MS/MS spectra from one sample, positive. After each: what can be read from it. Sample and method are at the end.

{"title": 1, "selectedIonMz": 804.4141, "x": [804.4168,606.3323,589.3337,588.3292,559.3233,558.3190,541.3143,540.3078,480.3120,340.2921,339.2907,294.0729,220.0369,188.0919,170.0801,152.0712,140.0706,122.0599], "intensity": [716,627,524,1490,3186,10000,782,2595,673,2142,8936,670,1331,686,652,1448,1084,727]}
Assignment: Fragments with one fitting formula: 152.0712 C8H10NO2+, 140.0706 C7H10NO2+, 122.0599 C7H8NO+. Retention time: 413 s.

{"title": 2, "selectedIonMz": 502.2906, "x": [502.2965,475.2133,460.2500,459.2464,363.2879,361.2682,340.2939,339.2894,195.0043,164.0072,153.1268,149.1321,135.1160,121.1014,120.9659], "intensity": [759,626,948,5166,1175,1128,2686,10000,360,2866,346,418,696,327,4114], "annotation": ["precursor","","","","C21H40NaO3+ (C2H6NO4P lost)","","","C21H39O3+ (C2H7NNaO4P lost)","","","","C11H17+","","",""]}
Assignment: Likely formula C23H46NO7P ([M+Na]+, ion C23H46NNaO7P+). This scan alone may not settle the call. (p = 0.92). Retention time: 428 s.

{"title": 3, "selectedIonMz": 601.3344, "x": [343.3106,342.3090,341.3053,261.0367,155.0098,98.9858], "intensity": [381,2339,10000,518,2059,324], "annotation": ["","","C21H41O3+","C6H14O9P+","C3H8O5P+",""]}
Assignment: Probably LPI 18:0, C27H53O12P, as [M+H]+. (p = 0.78). Retention time: 450 s.

{"title": 4, "selectedIonMz": 526.3145, "x": [524.3720,466.2405,465.2361,354.3011,343.3069,342.3086,341.3052,301.1369,267.2654,185.0796,184.0743,173.0236,167.9810,155.0093,106.0503,98.9838,88.0398,86.0987], "intensity": [682,1449,5073,1720,573,2751,10000,501,736,627,6113,670,2089,3271,730,990,990,519], "annotation": ["","","","C21H40NO3+ (C3H9O6P lost)","","","C21H41O3+ (C3H8NO6P lost)","","","","C5H15NO4P+","","","","C3H8NO3+","H4O4P+","C3H6NO2+",""]}
Assignment: A weak lead: LPS 18:0, C24H48NO9P, [M+H]+. (p = 0.64). Retention time: 458 s.

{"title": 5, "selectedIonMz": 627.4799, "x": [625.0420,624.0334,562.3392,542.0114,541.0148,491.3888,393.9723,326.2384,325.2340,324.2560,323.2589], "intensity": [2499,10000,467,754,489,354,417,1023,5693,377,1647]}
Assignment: Ion formula C34H68NaO8+; adduct and structure open. Some main peaks are unassigned, so the spectrum may be mixed. Retention time: 470 s.

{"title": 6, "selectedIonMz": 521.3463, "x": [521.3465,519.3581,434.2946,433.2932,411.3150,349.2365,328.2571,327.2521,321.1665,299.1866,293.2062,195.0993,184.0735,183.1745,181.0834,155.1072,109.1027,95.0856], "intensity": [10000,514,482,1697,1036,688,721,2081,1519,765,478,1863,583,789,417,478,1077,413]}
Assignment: Fragments with one fitting formula: 155.1072 C9H15O2+, 95.0856 C7H11+. Retention time: 576 s.

{"title": 7, "selectedIonMz": 507.3660, "x": [507.3649,505.3600,314.2801,313.2757,283.2636,256.2632,251.1248,229.1813,196.1054,195.0997,97.1046,80.9490], "intensity": [10000,301,317,1431,902,1219,856,327,400,3020,294,499], "annotation": ["","","","","C18H35O2+","","C12H20NaO4+","","","C9H16NaO3+","",""]}
Assignment: Ion formula probably C28H52NaO6+. Retention time: 578 s.

{"title": 8, "selectedIonMz": 697.5260, "x": [697.5256,640.4593,639.4568,638.4539,601.5184,600.5093,599.4979,597.4875,576.5091,575.5026,516.4632,515.4634,514.4609,474.4634,384.3245,184.0735,146.9811,86.0978], "intensity": [3953,807,3430,8652,549,591,1772,540,536,1542,980,2849,10000,431,939,1565,2439,565], "annotation": ["precursor","","","C34H66NNaO6P+ (C3H9N lost)","","C33H72NNaO4P+ (C4H3NO2 lost)","","","","","","","","C30H61NNaO+","","","",""]}
Assignment: [M+Na]+ of SM 32:1;O2, C37H75N2O6P. This scan alone may not settle the call. (p = 0.91). Retention time: 585 s.

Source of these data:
Source given for the study: food metagenome
Mass spectrometer: maXis
Sample metadata: method: C18 RP-UHPLC, Bruker maXis Impact Q-TOF, positive mode LC-MS/MS; extract: ethanol; material: food and beverage
Study: Global Foodomics dataset 3500
